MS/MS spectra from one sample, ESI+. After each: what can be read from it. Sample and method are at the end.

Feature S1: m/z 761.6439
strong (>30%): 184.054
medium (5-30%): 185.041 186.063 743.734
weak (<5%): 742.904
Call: Tentative composition C43H88N2O6P+. What was isolated is the M+2 isotope of that ion. Retention 22.1 min.

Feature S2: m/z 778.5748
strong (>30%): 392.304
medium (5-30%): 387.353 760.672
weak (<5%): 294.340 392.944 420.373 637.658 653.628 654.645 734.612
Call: Tentative composition C45H81NO7P+. Retention 22.5 min.

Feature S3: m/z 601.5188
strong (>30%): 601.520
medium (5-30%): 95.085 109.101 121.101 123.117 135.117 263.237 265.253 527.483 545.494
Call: Tentative composition C39H69O4+. Estimated probability 0.85. Retention 22.6 min.

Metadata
Species: Homo sapiens
Acquired on: LTQ Velos ETD
Clinical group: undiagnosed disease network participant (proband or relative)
Material: blood plasma
Method: LC-MS/MS lipidomics positive mode
Study: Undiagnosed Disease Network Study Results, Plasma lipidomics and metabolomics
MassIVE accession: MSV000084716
